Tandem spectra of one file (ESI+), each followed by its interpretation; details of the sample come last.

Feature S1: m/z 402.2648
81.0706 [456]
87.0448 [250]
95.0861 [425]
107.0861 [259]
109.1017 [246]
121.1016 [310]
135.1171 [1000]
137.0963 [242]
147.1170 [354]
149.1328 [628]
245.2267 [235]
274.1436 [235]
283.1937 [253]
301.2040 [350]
Small ions: 147.1170 C11H15+, 121.1016 C9H13+, 109.1017 C8H13+, 107.0861 C8H11+, 95.0861 C7H11+, 87.0448 C4H7O2+, 81.0706 C6H9+. Observed at 44.5 min.

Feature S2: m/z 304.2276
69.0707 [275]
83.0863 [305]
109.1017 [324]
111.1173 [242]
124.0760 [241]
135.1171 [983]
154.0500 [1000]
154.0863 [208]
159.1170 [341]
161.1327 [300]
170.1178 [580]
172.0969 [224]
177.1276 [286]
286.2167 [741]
Small ions: 161.1327 C12H17+, 159.1170 C12H15+, 124.0760 C7H10NO+, 111.1173 C8H15+, 109.1017 C8H13+, 83.0863 C6H11+, 69.0707 C5H9+. Observed at 44.5 min.

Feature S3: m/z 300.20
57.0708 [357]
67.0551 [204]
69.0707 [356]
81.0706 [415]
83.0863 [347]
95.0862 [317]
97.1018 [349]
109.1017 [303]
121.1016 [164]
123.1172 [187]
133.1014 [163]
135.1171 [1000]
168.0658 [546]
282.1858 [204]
Small ions: 123.1172 C9H15+, 121.1016 C9H13+, 109.1017 C8H13+, 97.1018 C7H13+, 95.0862 C7H11+, 83.0863 C6H11+, 81.0706 C6H9+, 69.0707 C5H9+, 67.0551 C5H7+, 57.0708 C4H9+. Observed at 44.6 min.

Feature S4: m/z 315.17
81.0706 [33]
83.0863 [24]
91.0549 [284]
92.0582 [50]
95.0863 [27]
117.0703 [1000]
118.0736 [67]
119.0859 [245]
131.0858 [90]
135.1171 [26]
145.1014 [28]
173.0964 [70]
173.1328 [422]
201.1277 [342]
Small ions: 173.1328 C13H17+, 131.0858 C10H11+, 119.0859 C9H11+, 117.0703 C9H9+, 91.0549 C7H7+. Commonly read as 91.0549 (benzyl or tropylium), though other structures fit. Observed at 44.6 min.

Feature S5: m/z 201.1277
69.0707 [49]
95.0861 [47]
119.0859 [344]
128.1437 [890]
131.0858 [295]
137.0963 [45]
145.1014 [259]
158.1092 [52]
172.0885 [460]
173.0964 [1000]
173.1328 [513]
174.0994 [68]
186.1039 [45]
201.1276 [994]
Small ions: 173.1328 C13H17+, 145.1014 C11H13+, 131.0858 C10H11+, 128.1437 C8H18N+, 119.0859 C9H11+. Observed at 44.6 min.

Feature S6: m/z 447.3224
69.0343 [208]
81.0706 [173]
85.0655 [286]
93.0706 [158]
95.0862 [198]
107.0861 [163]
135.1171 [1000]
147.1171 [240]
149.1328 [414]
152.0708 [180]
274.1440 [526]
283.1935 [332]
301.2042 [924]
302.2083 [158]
Small ions: 147.1171 C11H15+, 107.0861 C8H11+, 95.0862 C7H11+, 93.0706 C7H9+, 85.0655 C5H9O+, 81.0706 C6H9+, 69.0343 C4H5O+. Observed at 44.6 min.

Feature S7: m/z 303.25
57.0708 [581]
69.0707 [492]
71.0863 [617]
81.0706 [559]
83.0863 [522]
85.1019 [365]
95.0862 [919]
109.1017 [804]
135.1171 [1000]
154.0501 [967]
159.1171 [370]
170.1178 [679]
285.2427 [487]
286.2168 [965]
Small ions: 95.0862 C7H11+, 85.1019 C6H13+, 83.0863 C6H11+, 81.0706 C6H9+, 71.0863 C5H11+, 69.0707 C5H9+, 57.0708 C4H9+. Observed at 44.6 min.

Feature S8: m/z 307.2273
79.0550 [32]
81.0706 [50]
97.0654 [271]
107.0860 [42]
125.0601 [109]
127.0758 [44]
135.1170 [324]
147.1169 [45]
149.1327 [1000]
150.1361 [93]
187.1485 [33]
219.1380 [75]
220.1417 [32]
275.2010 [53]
Small ions: 125.0601 C7H9O2+, 97.0654 C6H9O+. Observed at 44.6 min.

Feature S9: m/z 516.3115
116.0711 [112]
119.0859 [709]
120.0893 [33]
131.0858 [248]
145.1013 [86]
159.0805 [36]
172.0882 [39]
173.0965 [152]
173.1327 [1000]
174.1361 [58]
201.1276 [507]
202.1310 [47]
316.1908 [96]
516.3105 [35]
Small ions: 173.1327 C13H17+, 145.1013 C11H13+, 131.0858 C10H11+, 119.0859 C9H11+, 116.0711 C5H10NO2+. Observed at 44.7 min.

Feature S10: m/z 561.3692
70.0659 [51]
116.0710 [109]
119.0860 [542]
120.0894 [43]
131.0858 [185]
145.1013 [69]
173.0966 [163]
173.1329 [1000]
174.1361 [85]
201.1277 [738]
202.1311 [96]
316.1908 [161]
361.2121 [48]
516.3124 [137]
Small ions: 173.1329 C13H17+, 145.1013 C11H13+, 131.0858 C10H11+, 119.0860 C9H11+, 116.0710 C5H10NO2+, 70.0659 C4H8N+. Observed at 44.7 min.

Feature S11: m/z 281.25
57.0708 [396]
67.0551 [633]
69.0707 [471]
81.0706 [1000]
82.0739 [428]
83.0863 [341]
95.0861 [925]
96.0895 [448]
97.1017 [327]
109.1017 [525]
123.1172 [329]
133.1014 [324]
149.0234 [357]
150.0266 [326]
Small ions: 109.1017 C8H13+, 95.0861 C7H11+, 83.0863 C6H11+, 81.0706 C6H9+, 69.0707 C5H9+, 67.0551 C5H7+, 57.0708 C4H9+. Observed at 44.7 min.

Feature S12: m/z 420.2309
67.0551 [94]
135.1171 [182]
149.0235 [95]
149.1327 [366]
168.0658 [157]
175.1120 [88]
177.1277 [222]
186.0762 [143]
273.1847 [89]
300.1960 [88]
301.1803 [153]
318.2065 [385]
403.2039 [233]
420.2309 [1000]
Small ions: 67.0551 C5H7+. Observed at 44.8 min.

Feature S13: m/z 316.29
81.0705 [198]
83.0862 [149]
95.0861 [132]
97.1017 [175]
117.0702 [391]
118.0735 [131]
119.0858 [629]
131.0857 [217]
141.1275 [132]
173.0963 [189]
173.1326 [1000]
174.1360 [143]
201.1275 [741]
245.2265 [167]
Small ions: 97.1017 C7H13+, 95.0861 C7H11+, 83.0862 C6H11+, 81.0705 C6H9+. Observed at 44.8 min.

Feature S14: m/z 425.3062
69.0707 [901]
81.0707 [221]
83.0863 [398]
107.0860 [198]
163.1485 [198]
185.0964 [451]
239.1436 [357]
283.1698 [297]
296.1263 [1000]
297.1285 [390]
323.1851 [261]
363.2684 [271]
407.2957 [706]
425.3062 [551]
Small ions: 163.1485 C12H19+, 107.0860 C8H11+, 83.0863 C6H11+, 81.0707 C6H9+, 69.0707 C5H9+. Observed at 44.8 min.

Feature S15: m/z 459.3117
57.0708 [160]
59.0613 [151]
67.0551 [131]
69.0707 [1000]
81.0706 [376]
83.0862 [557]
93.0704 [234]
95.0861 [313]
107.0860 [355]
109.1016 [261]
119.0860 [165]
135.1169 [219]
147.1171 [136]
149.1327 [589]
Small ions: 147.1171 C11H15+, 119.0860 C9H11+, 109.1016 C8H13+, 107.0860 C8H11+, 95.0861 C7H11+, 93.0704 C7H9+, 83.0862 C6H11+, 81.0706 C6H9+, 69.0707 C5H9+, 67.0551 C5H7+, 59.0613 C2H7N2+, 57.0708 C4H9+. Observed at 44.8 min.

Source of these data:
Organism or sample type: Aspergillus aculeatus
Instrument: Q Exactive
Study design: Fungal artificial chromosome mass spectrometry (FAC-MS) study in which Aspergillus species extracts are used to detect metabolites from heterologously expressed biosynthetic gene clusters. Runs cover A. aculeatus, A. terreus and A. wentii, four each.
Study: FAC-MS A terreus
MassIVE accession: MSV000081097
